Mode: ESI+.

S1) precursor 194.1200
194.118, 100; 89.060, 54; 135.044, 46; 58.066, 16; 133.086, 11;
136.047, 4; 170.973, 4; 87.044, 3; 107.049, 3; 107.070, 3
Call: Ion C11H16NO2+, likely [M+H]+ of C11H15NO2; structure open. (p = 0.81). Retention 0.0 min.
Annotated peaks: m/z 58.066 C3H8N+; m/z 87.044 C4H7O2+; m/z 107.049 C7H7O+ (C4H9NO lost); m/z 135.044 C8H7O2+ (C3H9N lost); m/z 194.118 precursor
Structure candidates for C11H15NO2 [M+H]+, most likely first: Butyl 4-aminobenzoate, CCCCOC(=O)c1ccc(N)cc1, p=0.20; pentyl pyridine-4-carboxylate, CCCCCOC(=O)c1ccncc1, p=0.04; not listed, p=0.76

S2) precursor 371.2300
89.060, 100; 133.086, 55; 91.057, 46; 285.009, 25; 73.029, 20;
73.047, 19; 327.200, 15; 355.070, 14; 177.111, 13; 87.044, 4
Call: Tentatively Octaethylene glycol, OCCOCCOCCOCCOCCOCCOCCOCCO (C16H34O9, [M+H]+). Likely class: Organooxygen compounds. (p = 0.51). Retention 0.1 min.
Annotated peaks: m/z 73.029 C3H5O2+; m/z 89.060 C4H9O2+; m/z 133.086 C6H13O3+; m/z 177.111 C8H17O4+; m/z 327.200 C14H31O8+ (C2H4O lost)
Structure candidates for C16H34O9 [M+H]+, most likely first: Octaethylene glycol, OCCOCCOCCOCCOCCOCCOCCOCCO, p=0.51; not listed, p=0.49

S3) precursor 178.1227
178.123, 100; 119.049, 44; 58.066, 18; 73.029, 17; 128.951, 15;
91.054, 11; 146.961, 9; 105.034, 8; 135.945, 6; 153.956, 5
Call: Tentatively trimethyl(phenacyl)azanium, C[N+](C)(C)CC(=O)c1ccccc1 or a related isomer (C11H16NO, [M]+). (p = 0.52). Retention 0.1 min.
Annotated peaks: m/z 58.066 C3H8N+; m/z 91.054 C7H7+ (C4H9NO lost); m/z 105.034 C7H5O+ (C4H11N lost); m/z 119.049 C8H7O+ (C3H9N lost); m/z 178.123 precursor
Structure candidates for C11H16NO [M]+, most likely first: trimethyl(phenacyl)azanium, C[N+](C)(C)CC(=O)c1ccccc1, p=0.20; not listed, p=0.80

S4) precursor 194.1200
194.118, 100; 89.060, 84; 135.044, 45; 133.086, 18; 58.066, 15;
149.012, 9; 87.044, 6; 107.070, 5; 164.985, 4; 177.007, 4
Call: Ion C11H16NO2+, likely [M+H]+ of C11H15NO2; structure open. (p = 0.87). Retention 0.2 min.
Annotated peaks: m/z 58.066 C3H8N+; m/z 87.044 C4H7O2+; m/z 135.044 C8H7O2+ (C3H9N lost); m/z 194.118 precursor

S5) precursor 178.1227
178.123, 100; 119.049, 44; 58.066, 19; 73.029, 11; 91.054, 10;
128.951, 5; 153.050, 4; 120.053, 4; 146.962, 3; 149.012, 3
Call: Ion C11H16NO+, likely [M]+ of C11H16NO; structure open. (p = 0.83). Retention 0.5 min.
Annotated peaks: m/z 58.066 C3H8N+; m/z 91.054 C7H7+ (C4H9NO lost); m/z 119.049 C8H7O+ (C3H9N lost); m/z 178.123 precursor
Structure candidates for C11H16NO [M]+, most likely first: trimethyl(phenacyl)azanium, C[N+](C)(C)CC(=O)c1ccccc1, p=0.52; not listed, p=0.48

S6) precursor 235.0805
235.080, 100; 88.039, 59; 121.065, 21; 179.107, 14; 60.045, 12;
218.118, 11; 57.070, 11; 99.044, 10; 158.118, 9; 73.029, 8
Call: Ion formula probably C9H15O7+. This scan alone may not settle the call. Retention 0.5 min.

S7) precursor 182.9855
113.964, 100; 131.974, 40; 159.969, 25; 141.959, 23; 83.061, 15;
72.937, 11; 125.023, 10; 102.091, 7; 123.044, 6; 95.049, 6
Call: Reads as inorganic or metal-containing ion. (p = 0.80). Retention 0.6 min.

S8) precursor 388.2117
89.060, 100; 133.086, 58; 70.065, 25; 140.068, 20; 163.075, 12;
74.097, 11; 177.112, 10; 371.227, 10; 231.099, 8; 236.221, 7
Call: Ion formula probably C22H30NO5+. (p = 0.64). Retention 0.6 min.
Annotated peaks: m/z 70.065 C4H8N+; m/z 74.097 C4H12N+; m/z 163.075 C10H11O2+

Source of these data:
Sample origin: Homo sapiens
MS platform: Q Exactive
Sample: material: feces; method: C18 reverse phase, positive ESI, Q Exactive; time: day 14; extract: ethanol-water (9:1)
MassIVE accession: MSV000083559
